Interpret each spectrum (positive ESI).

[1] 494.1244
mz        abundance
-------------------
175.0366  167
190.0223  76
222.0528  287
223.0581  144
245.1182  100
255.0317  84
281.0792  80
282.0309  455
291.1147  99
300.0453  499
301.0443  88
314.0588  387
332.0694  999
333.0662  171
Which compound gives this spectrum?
Neutral losses: C6H10O5 to 332.0694, C6H12O6 to 314.0588. No formula scored well. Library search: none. Retention time: 2.8 min.

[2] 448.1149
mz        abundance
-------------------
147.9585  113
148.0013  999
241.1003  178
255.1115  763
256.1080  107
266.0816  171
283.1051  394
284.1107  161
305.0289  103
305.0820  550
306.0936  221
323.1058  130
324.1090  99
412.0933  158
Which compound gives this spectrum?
Neutral losses: 2 H2O to 412.0933. Candidate ion formulas, none certain: C21H23NO8P+ 0.34. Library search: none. Retention time: 2.9 min.

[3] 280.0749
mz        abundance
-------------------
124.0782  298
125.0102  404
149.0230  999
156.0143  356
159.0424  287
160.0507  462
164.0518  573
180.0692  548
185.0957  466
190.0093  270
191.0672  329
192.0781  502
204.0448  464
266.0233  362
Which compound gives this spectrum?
Candidate ion formulas, none certain: C12H14N3O3S+ 0.55. Top candidate: [M+H]+ of C12H13N3O3S. If C12H14N3O3S+: fragments: 204.0448 C6H10N3O3S+, 164.0518 C9H10NS+, 160.0507 C8H6N3O+, 149.0230 C8H5O3+. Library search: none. Retention time: 3.1 min.

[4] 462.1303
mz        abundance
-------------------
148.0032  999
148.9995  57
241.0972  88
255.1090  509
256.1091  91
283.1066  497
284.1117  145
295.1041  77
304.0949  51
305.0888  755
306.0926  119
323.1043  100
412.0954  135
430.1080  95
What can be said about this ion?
Candidate ion formulas, none certain: C21H24N3O7S+ 0.20. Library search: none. Retention time: 3.3 min.

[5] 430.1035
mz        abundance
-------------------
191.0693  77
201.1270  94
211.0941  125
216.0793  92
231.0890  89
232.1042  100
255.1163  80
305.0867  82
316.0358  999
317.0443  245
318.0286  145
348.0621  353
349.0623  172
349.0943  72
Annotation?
Ion C18H21N3NaO6S+, likely [M+Na]+ of C18H21N3O6S; structure open. This ion alone may not settle the call. Confidence 0.73. Retention time: 3.3 min.
Annotated peaks: 191.0693 C11H11O3+; 201.1270 C14H17O+; 232.1042 C10H15N3NaO2+; 305.0867 C16H14N2NaO3+

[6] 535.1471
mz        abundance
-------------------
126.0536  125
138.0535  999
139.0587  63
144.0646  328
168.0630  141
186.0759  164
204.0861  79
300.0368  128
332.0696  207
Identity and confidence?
Ion formula probably C25H27O13+. A better scan would help confirm this. Retention time: 3.3 min.

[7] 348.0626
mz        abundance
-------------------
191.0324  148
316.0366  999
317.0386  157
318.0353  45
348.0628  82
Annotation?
Tentatively COC(=O)Nc1nc2ccc(S(=O)(=O)c3ccc(O)cc3)cc2[nH]1 (C15H13N3O5S, [M+H]+). Class: Benzimidazoles. Confidence 0.65. Retention time: 3.5 min.
Structure candidates for C15H13N3O5S [M+H]+, most likely first: 0.65 COC(=O)Nc1nc2ccc(S(=O)(=O)c3ccc(O)cc3)cc2[nH]1; 0.35 other
Annotated peaks: 191.0324 C10H7O4+; 316.0366 C14H10N3O4S+ (loss of CH4O); 348.0628 C15H14N3O5S+ precursor

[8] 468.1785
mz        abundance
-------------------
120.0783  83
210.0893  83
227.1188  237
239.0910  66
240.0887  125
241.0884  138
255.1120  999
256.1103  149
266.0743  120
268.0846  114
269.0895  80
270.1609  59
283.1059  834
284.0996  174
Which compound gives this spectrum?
Candidate ion formulas, none certain: C21H30N3O7S+ 0.10. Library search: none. Retention time: 3.7 min.

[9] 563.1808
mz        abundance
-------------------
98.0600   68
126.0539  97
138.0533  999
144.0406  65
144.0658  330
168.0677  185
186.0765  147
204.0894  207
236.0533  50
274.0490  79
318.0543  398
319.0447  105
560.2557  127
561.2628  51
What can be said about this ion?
Candidate ion formulas, none certain: C21H31N4O14+ 0.09. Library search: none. Retention time: 3.8 min.

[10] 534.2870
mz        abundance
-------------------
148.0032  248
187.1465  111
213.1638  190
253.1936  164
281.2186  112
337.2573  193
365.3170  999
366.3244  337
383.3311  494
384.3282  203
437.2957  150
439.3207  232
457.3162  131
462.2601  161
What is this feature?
Ion formula probably C27H45NNaO6S+. A better scan would help confirm this. Confidence 0.73. Retention time: 5.3 min.
Annotated peaks: 213.1638 C16H21+; 384.3282 C26H42NO+; 439.3207 C27H44NaO3+ (loss of HNO3S)

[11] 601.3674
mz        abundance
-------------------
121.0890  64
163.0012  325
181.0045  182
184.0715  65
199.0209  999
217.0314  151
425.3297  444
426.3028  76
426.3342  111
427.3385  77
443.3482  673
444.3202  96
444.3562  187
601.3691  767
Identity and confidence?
Ion formula probably C33H54NaO8+. Confidence 0.67. Retention time: 6.8 min.
Structure candidates for C33H54O8 [M+Na]+, most likely first: 0.11 CC(C)CC(=O)CC(C)C1CCC2C3CCC4CC(OC5OC(C(=O)O)C(O)C(O)C5O)CCC4(C)C3CCC12C; 0.89 other
Annotated peaks: 199.0209 C6H8NaO6+; 217.0314 C6H10NaO7+; 601.3691 C33H54NaO8+ precursor

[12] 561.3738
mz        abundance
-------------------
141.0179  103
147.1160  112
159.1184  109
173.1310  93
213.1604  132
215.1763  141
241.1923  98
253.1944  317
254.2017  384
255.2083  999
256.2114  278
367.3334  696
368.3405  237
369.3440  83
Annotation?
Ion formula probably C33H53O7+. Confidence 0.66. Retention time: 6.9 min.
Structure candidates for C33H52O7 [M+H]+, most likely first: 0.18 Vitamin D3 glucosiduronate, C=C1CCC(OC2OC(C(=O)O)C(O)C(O)C2O)CC1=CC=C1CCCC2(C)C1CCC2C(C)CCCC(C)C; 0.82 other
Annotated peaks: 141.0179 C6H5O4+; 147.1160 C11H15+; 173.1310 C13H17+; 241.1923 C18H25+; 253.1944 C19H25+; 255.2083 C19H27+; 367.3334 C27H43+

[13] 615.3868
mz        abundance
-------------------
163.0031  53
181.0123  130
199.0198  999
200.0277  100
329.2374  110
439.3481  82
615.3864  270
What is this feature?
Ion formula probably C34H56NaO8+. Confidence 0.69. Retention time: 8.0 min.
Annotated peaks: 181.0123 C8H5O5+; 199.0198 C6H8NaO6+; 615.3864 C34H56NaO8+ precursor

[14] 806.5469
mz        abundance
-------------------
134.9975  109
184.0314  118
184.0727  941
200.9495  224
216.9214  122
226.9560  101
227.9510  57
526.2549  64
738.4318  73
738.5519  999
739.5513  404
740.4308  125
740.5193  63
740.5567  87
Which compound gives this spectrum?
Ion formula probably C46H79NO8P+. The selected precursor is its M+2 isotope peak. Retention time: 8.5 min.

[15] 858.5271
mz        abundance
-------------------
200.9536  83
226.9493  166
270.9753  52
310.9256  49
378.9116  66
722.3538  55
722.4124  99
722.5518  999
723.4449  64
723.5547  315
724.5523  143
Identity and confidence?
Ion formula probably C46H78NNaO10P+. This ion alone may not settle the call. Retention time: 8.7 min.

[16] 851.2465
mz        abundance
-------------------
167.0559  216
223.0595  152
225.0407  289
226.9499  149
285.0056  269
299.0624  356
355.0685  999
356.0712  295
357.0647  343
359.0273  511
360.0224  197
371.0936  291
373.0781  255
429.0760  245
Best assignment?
Likely siloxane background ion. Confidence 0.95. Retention time: 9.3 min.

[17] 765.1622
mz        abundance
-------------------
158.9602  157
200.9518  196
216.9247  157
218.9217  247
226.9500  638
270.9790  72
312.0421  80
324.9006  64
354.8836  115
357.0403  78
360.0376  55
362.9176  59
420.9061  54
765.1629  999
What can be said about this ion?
Likely siloxane background ion. A better scan would help confirm this. Confidence 0.93. Retention time: 9.6 min.

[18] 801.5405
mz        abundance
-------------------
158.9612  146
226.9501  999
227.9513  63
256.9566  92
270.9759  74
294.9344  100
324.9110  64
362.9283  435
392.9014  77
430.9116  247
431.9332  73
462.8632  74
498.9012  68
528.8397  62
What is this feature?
Ion formula probably C45H79NaO8P+. This ion alone may not settle the call. Much of the strong signal is not assigned to this ion. Retention time: 11.5 min.

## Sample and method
Source given for the study: animalia
Mass spectrometer: maXis
Preparation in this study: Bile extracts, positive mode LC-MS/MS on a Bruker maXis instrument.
Material: bile
Method: positive mode LC-MS/MS, maXis
Project: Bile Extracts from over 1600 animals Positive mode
